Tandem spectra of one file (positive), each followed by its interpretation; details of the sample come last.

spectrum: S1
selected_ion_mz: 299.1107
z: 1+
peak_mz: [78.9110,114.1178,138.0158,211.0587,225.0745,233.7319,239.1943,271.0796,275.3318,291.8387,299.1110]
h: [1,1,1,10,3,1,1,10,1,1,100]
ion: [null,null,null,"C8H12NaO5+","C9H14NaO5+",null,null,"C10H16NaO7+",null,null,"C12H20NaO7+ (precursor)"]
Call: Likely Triethyl citrate, CCOC(=O)CC(O)(CC(=O)OCC)C(=O)OCC (C12H20O7, [M+Na]+). Retention time: 0.0 min.
Chance of each structure for C12H20O7 [M+Na]+: 0.90 Triethyl citrate, CCOC(=O)CC(O)(CC(=O)OCC)C(=O)OCC; 0.10 not listed

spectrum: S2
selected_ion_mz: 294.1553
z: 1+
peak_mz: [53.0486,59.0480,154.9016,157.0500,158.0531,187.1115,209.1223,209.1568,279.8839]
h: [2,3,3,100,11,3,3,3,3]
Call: Likely Triethyl citrate, CCOC(=O)CC(O)(CC(=O)OCC)C(=O)OCC (C12H20O7, [M+NH4]+). Likely class: Carboxylic acids and derivatives. Retention time: 0.0 min.
Chance of each structure for C12H20O7 [M+NH4]+: 0.86 Triethyl citrate, CCOC(=O)CC(O)(CC(=O)OCC)C(=O)OCC; 0.14 not listed

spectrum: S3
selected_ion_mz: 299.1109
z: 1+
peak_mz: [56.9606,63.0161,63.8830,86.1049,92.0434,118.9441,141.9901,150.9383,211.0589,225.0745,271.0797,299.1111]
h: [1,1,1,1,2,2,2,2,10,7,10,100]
ion: [null,null,null,null,null,null,null,null,"C8H12NaO5+","C9H14NaO5+","C10H16NaO7+","C12H20NaO7+ (precursor)"]
Call: Likely Triethyl citrate, CCOC(=O)CC(O)(CC(=O)OCC)C(=O)OCC (C12H20O7, [M+Na]+). Likely class: Carboxylic acids and derivatives. Retention time: 0.4 min.
Chance of each structure for C12H20O7 [M+Na]+: 0.89 Triethyl citrate, CCOC(=O)CC(O)(CC(=O)OCC)C(=O)OCC; 0.11 not listed

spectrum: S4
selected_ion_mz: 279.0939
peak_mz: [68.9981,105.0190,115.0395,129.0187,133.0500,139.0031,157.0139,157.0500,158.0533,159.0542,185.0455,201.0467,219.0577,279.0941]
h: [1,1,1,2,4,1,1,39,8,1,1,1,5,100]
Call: Best ion formula, uncertain: C18H16OP+. Retention time: 0.4 min.

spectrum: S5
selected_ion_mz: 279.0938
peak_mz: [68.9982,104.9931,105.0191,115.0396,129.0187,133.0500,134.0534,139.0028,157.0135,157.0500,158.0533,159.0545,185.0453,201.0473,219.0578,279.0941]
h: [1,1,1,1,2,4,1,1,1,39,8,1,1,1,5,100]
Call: Best ion formula, uncertain: C18H16OP+. Retention time: 1.1 min.

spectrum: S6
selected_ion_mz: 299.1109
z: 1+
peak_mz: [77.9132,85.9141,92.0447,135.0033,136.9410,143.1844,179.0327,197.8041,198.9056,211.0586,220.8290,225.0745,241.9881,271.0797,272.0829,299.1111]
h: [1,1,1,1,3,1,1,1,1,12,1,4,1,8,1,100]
ion: [null,null,null,null,null,null,"C7H8NaO4+",null,null,"C8H12NaO5+",null,"C9H14NaO5+",null,"C10H16NaO7+",null,"C12H20NaO7+ (precursor)"]
Call: Tentatively Triethyl citrate, CCOC(=O)CC(O)(CC(=O)OCC)C(=O)OCC (C12H20O7, [M+Na]+). A better scan would help confirm this. Retention time: 1.3 min.
Chance of each structure for C12H20O7 [M+Na]+: 0.56 Triethyl citrate, CCOC(=O)CC(O)(CC(=O)OCC)C(=O)OCC; 0.03 CCCOC(=O)CC(O)(CC(=O)OCCC)C(=O)O; 0.41 not listed

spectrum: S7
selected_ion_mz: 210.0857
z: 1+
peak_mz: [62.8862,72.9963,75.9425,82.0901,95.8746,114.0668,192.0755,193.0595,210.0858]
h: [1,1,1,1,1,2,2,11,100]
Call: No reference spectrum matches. Formula candidates: C7H13N3NaO3+, score 0.50. Top candidate: [M+Na]+ of C7H13N3O3. Under C7H13N3NaO3+: fragment formulas: 193.0595 C7H10N2NaO3+, 192.0755 C7H11N3NaO2+, 114.0668 C4H8N3O+. Precursor loses NH3 to 193.0595, H2O to 192.0755. Retention time: 1.4 min.

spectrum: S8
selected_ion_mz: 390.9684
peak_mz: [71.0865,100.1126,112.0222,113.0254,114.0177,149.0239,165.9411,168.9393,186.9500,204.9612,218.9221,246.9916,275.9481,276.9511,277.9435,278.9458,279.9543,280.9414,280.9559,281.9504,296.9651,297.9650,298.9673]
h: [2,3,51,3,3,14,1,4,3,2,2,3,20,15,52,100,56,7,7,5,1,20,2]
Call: Likely inorganic or metal-containing ion. Retention time: 1.5 min.

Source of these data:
Species: Homo sapiens
Mass spectrometer: Q Exactive
Sample metadata: treatment: Acetate; material: cultured cells; time: 4 h
Dataset: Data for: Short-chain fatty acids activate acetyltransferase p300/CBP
